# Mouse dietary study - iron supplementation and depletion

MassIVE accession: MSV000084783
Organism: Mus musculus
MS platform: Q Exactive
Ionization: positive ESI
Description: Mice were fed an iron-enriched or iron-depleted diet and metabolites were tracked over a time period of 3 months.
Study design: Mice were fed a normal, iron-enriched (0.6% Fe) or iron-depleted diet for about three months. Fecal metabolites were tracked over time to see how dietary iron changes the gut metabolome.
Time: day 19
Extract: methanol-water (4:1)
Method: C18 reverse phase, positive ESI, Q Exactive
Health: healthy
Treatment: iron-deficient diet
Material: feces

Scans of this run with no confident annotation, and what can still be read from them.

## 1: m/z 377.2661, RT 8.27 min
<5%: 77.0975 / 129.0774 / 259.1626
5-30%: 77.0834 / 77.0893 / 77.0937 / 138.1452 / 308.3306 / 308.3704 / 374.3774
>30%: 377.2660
The ion is C21H38NaO4+. Another ion of the same compound would help confirm this.

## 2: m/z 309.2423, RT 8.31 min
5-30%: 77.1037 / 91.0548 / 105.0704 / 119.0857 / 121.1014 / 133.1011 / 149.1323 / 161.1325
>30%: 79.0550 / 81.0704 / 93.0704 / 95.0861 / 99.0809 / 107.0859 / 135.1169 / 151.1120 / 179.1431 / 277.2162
Tentatively the lipid FA 18:3;O methyl ester (C19H32O3, [M+H]+). Estimated probability 0.63.
Peak formulas, by exact mass: m/z 79.0550 C6H7+; m/z 81.0704 C6H9+; m/z 91.0548 C7H7+; m/z 93.0704 C7H9+; m/z 95.0861 C7H11+; m/z 99.0809 C6H11O+; m/z 105.0704 C8H9+; m/z 107.0859 C8H11+; m/z 119.0857 C9H11+; m/z 121.1014 C9H13+; m/z 133.1011 C10H13+; m/z 135.1169 C10H15+; m/z 149.1323 C11H17+; m/z 151.1120 C10H15O+; m/z 161.1325 C12H17+; m/z 179.1431 C12H19O+; m/z 277.2162 C18H29O2+ loss of CH4O

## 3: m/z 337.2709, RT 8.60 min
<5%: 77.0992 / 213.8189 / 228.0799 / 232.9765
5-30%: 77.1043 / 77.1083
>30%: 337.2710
The ion is C19H38NaO3+. Another ion of the same compound would help confirm this.
